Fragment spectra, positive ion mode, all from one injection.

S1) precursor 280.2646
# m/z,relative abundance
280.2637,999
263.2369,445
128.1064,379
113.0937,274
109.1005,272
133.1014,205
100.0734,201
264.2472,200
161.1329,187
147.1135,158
Ion C18H34NO+, likely [M+H]+ of C18H33NO; structure open. Retention time: 4.9 min.

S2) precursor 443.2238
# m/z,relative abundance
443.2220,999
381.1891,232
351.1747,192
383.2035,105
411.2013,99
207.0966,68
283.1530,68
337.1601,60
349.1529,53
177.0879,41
Composition C16H32N6NaO7+; not identified further. Likely class: Organonitrogen compounds. Estimated probability 0.95. Retention time: 2.9 min.

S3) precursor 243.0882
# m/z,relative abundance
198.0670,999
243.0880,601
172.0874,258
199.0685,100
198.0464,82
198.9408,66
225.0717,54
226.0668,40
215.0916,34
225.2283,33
lumichrome, Cc1cc2nc3[nH]c(=O)[nH]c(=O)c3nc2cc1C; C12H10N4O2, [M+H]+. No standard was run. A better scan would help confirm this. Estimated probability 0.91. Retention time: 2.2 min.
Chance of each structure for C12H10N4O2 [M+H]+: lumichrome, Cc1cc2nc3[nH]c(=O)[nH]c(=O)c3nc2cc1C: 0.91; none of these: 0.09
Peak assignments: 172.0874: C10H10N3+ (C2HNO2 lost); 198.0670: C11H8N3O+ (CH3NO lost); 243.0880: C12H11N4O2+ (precursor)

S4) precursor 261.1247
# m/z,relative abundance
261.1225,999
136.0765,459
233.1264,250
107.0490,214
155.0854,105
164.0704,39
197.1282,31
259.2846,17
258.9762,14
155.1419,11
Likely cyclo(tyrosyl-prolyl), O=C1NC(Cc2ccc(O)cc2)C(=O)N2CCCC12 or a close isomer (C14H16N2O3, [M+H]+). Estimated probability 0.82. Retention time: 1.5 min.
Chance of each structure for C14H16N2O3 [M+H]+: cyclo(tyrosyl-prolyl), O=C1NC(Cc2ccc(O)cc2)C(=O)N2CCCC12: 0.82; none of these: 0.18
Peak assignments: 107.0490: C7H7O+; 136.0765: C8H10NO+; 155.0854: C12H11+; 164.0704: C9H10NO2+ (C5H7NO lost); 233.1264: C13H17N2O2+ (CO lost); 261.1225: C14H17N2O3+ (precursor)

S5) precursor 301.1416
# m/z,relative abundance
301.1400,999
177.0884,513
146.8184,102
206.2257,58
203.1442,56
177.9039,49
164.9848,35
Tentative composition C16H22NaO4+. Estimated probability 0.72. Retention time: 4.5 min.
Chance of each structure for C16H22O4 [M+Na]+: [(E)-3-(3,4-dimethoxyphenyl)prop-2-enyl] 3-methylbutanoate, COc1ccc(C=CCOC(=O)CC(C)C)cc1OC: 0.12; none of these: 0.88
Peak assignments: 177.0884: C9H14NaO2+; 301.1400: C16H22NaO4+ (precursor)

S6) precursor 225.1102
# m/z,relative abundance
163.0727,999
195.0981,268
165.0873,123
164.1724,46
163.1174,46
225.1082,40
[M+H]+ of C8H12N6O2; best candidate, uncertain: 2-[(2,6-diaminopurin-9-yl)methoxy]ethanol, Nc1nc(N)c2ncn(COCCO)c2n1. A better scan would help confirm this. Estimated probability 0.62. Retention time: 2.1 min.
Chance of each structure for C8H12N6O2 [M+H]+: 2-[(2,6-diaminopurin-9-yl)methoxy]ethanol, Nc1nc(N)c2ncn(COCCO)c2n1: 0.62; none of these: 0.38
Peak assignments: 163.0727: C6H7N6+ (C2H6O2 lost); 165.0873: C6H9N6+ (C2H4O2 lost); 195.0981: C7H11N6O+ (CH2O lost); 225.1082: C8H13N6O2+ (precursor)

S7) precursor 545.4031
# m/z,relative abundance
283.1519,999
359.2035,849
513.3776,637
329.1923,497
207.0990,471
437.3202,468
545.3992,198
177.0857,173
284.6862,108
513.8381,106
Ion C26H53N6O6+, likely [M+H]+ of C26H52N6O6; structure open. A better scan would help confirm this. Estimated probability 0.72. Retention time: 5.8 min.
Chance of each structure for C26H52N6O6 [M+H]+: CCCCCCCCCCCCOCN(COC)c1nc(N(COC)COC)nc(N(COC)COC)n1 (in silico): 0.15; none of these: 0.85
Peak assignments: 177.0857: C6H13N2O4+; 329.1923: C13H25N6O4+; 359.2035: C14H27N6O5+; 513.3776: C25H49N6O5+ (CH4O lost); 545.3992: C26H53N6O6+ (precursor)

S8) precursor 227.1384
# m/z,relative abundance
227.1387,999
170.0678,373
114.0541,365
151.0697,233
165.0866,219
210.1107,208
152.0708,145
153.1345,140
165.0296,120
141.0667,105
Ion C11H19N2O3+, likely [M+H]+ of C11H18N2O3; structure open. A better scan would help confirm this. Estimated probability 0.79. Retention time: 1.5 min.
Peak assignments: 114.0541: C5H8NO2+; 141.0667: C6H9N2O2+ (C5H10O lost); 152.0708: C8H10NO2+ (C3H9NO lost); 170.0678: C7H10N2O3+•; 210.1107: C11H16NO3+ (NH3 lost); 227.1387: C11H19N2O3+ (precursor)

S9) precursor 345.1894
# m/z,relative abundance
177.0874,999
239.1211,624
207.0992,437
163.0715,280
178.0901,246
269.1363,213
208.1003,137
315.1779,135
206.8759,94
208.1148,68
Mass differences fit CH2O to 315.1779. No formula scored well. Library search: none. Retention time: 2.5 min.

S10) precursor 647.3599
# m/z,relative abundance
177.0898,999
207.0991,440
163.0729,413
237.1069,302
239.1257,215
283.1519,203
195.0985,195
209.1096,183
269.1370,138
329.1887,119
Tentative composition C24H47N12O9+. Estimated probability 0.54. Retention time: 3.0 min.
Chance of each structure for C24H46N12O9 [M+H]+: COCN(COC)c1nc(NCOCNc2nc(N(COC)COC)nc(N(COC)COC)n2)nc(N(COC)COC)n1: 0.33; none of these: 0.67
Peak assignments: 163.0729: C6H7N6+; 177.0898: C11H13O2+; 237.1069: C8H17N2O6+

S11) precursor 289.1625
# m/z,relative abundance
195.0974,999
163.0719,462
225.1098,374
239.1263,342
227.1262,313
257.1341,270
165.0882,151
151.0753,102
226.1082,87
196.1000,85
Ion C10H21N6O4+, likely [M+H]+ of C10H20N6O4; structure open. Estimated probability 0.78. Retention time: 1.7 min.
Chance of each structure for C10H20N6O4 [M+H]+: COCNc1nc(NCOC)nc(N(CO)COC)n1: 0.33; COCN(CO)c1nc(N)nc(N(COC)COC)n1: 0.23; none of these: 0.44
Peak assignments: 163.0719: C5H11N2O4+; 165.0882: C8H11N3O+•; 195.0974: C7H11N6O+ (C3H10O3 lost); 225.1098: C8H13N6O2+ (C2H8O2 lost); 239.1263: C9H15N6O2+ (CH6O2 lost); 257.1341: C9H17N6O3+ (CH4O lost)

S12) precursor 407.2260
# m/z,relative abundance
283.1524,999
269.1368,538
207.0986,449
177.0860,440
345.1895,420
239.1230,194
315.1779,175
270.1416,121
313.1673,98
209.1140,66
Tentative composition C15H31N6O7+. Estimated probability 0.63. Retention time: 2.6 min.
Chance of each structure for C15H30N6O7 [M+H]+: COCOCN(COC)c1nc(N(CO)COC)nc(N(COC)COC)n1: 0.26; none of these: 0.74
Peak assignments: 177.0860: C6H13N2O4+; 239.1230: C8H19N2O6+; 283.1524: C13H21N3O4+•; 315.1779: C12H23N6O4+ (C3H8O3 lost)

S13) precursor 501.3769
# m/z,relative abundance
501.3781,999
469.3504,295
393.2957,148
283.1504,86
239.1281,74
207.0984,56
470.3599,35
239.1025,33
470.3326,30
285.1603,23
Mass differences fit CH5N to 470.3326, CH4O to 469.3504. No formula scored well. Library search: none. Retention time: 5.4 min.

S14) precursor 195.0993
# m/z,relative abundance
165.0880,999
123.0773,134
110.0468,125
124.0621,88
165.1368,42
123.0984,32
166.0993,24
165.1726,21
Mass differences fit CH2O to 165.0880. No formula scored well. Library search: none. Retention time: 2.0 min.

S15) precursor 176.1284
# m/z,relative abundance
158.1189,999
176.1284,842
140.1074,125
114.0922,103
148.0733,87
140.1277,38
Composition C8H18NO3+; not identified further. A better scan would help confirm this. Retention time: 0.4 min.

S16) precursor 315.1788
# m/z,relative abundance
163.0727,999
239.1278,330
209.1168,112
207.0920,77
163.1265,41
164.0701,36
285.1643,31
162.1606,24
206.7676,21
No formula scored well. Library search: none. Retention time: 2.3 min.

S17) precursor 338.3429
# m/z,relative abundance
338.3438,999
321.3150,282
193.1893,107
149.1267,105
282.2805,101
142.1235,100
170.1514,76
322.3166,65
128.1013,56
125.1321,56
Tentatively the lipid FA 22:1 amide (C22H43NO, [M+H]+). Estimated probability 0.58. Retention time: 6.2 min.
Peak assignments: 125.1321: C9H17+; 142.1235: C8H16NO+; 282.2805: C18H36NO+ (C4H8 lost); 321.3150: C22H41O+ (NH3 lost); 338.3438: C22H44NO+ (precursor)

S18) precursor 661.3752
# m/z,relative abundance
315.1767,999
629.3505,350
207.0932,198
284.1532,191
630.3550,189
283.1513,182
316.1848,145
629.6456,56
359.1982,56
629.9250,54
Tentative composition C40H53O8+. A better scan would help confirm this. Retention time: 3.6 min.

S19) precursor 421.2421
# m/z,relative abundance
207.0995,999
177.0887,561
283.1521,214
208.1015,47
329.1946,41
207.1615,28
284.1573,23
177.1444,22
Likely COCOCN(COC)c1nc(N(COC)COC)nc(N(COC)COC)n1 (C16H32N6O7, [M+H]+). Estimated probability 0.75. Retention time: 2.9 min.
Chance of each structure for C16H32N6O7 [M+H]+: COCOCN(COC)c1nc(N(COC)COC)nc(N(COC)COC)n1: 0.75; none of these: 0.25
Peak assignments: 177.0887: C7H9N6+

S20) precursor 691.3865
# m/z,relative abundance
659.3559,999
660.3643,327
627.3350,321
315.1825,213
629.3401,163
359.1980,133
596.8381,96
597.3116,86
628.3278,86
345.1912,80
Tentative composition C42H51N4O5+. Estimated probability 0.57. Retention time: 3.4 min.
Chance of each structure for C42H50N4O5 [M+H]+: CCC12CC3CC4(CN5CCC67C(=C(C(=O)OC)CC8(CCOC48)C56)Nc4ccccc47)CN4c5ccccc5C5(CCN(CC(O)C1O)C25)C34: 0.21; C=Cc1c2[nH]c(c1C)C=C1NC(=C3c4[nH]c(c(C)c4C(=O)C3C(=O)OC)C=c3[nH]c(c(C)c3CC)=C2)C(CCC(=O)OCC=C(C)CCC)C1C: 0.06; none of these: 0.73
Peak assignments: 345.1912: C18H25N4O3+; 597.3116: C40H41N2O3+ (C2H10N2O2 lost); 627.3350: C40H43N4O3+ (C2H8O2 lost); 629.3401: C41H45N2O4+ (CH6N2O lost); 659.3559: C41H47N4O4+ (CH4O lost); 660.3643: C41H48N4O4+•

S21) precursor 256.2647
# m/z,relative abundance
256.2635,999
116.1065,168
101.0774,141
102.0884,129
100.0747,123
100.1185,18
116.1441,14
Tentative composition C16H34NO+. Estimated probability 0.87. Retention time: 5.2 min.
Chance of each structure for C16H33NO [M+H]+: N,N-dimethyltetradecanamide, CCCCCCCCCCCCCC(=O)N(C)C: 0.20; Palmitamide, CCCCCCCCCCCCCCCC(N)=O: 0.05; none of these: 0.75
Peak assignments: 100.0747: C5H10NO+; 116.1065: C6H14NO+; 116.1441: C7H18N+; 256.2635: C16H34NO+ (precursor)

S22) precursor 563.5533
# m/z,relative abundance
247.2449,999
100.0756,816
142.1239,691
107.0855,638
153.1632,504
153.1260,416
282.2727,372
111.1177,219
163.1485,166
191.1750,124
Composition C36H71N2O2+; not identified further. Another ion of the same compound would help confirm this. Estimated probability 0.95. Retention time: 5.2 min.
Peak assignments: 100.0756: C5H10NO+; 107.0855: C8H11+; 111.1177: C8H15+; 153.1260: C10H17O+; 153.1632: C11H21+; 163.1485: C12H19+; 191.1750: C9H23N2O2+

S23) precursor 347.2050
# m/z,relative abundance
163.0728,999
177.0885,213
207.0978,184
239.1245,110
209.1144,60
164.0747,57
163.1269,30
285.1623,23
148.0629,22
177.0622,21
[M+H]+ of C13H26N6O5; best candidate, uncertain: COCNc1nc(N(COC)COC)nc(N(COC)COC)n1. Estimated probability 0.69. Retention time: 2.4 min.
Chance of each structure for C13H26N6O5 [M+H]+: COCNc1nc(N(COC)COC)nc(N(COC)COC)n1: 0.69; none of these: 0.31
Peak assignments: 163.0728: C6H7N6+; 177.0885: C7H9N6+; 209.1144: C7H17N2O5+; 239.1245: C11H17N3O3+•

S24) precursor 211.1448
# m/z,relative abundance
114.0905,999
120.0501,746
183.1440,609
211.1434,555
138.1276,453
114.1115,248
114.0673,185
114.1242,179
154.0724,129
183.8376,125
Likely Cyclo(proline-leucine), CC(C)CC1NC(=O)C2CCCN2C1=O or a close isomer (C11H18N2O2, [M+H]+). Retention time: 1.6 min.

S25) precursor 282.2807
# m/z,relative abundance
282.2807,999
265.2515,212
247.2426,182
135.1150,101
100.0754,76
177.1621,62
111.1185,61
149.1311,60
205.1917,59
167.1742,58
Ion C18H36NO+, likely [M+H]+ of C18H35NO; structure open. Retention time: 5.2 min.

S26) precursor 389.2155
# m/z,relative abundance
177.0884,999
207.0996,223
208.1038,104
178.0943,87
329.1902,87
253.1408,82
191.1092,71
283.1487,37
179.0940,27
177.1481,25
Ion C15H29N6O6+, likely [M+H]+ of C15H28N6O6; structure open. Estimated probability 0.86. Retention time: 2.9 min.
Chance of each structure for C15H28N6O6 [M+H]+: COCN(COC)c1nc(N(COC)COC)nc(N2COC(C)OC2)n1: 0.10; COCN(COC)c1nc(N(COC)COC)nc(N(COC)C(C)=O)n1 (in silico): 0.03; none of these: 0.87
Peak assignments: 177.0884: C7H9N6+; 329.1902: C13H25N6O4+ (C2H4O2 lost)

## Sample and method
Organism or sample type: Salinispora vitiensis
Instrument: 6520 Quadrupole Time-of-Flight LC/MS
Preparation in this study: Cultures grown in A1 medium, extracted with ethyl acetate at day 7 and 12; LC-MS on an Agilent 6520 Q-TOF, positive ionization.
Extract: ethyl acetate
Time: day 12
Setting: isolation site: Fiji
Medium: A1 medium
Strain: CNS_801
Study: Salinispora chemotyping project
Keywords: salinispora
Repository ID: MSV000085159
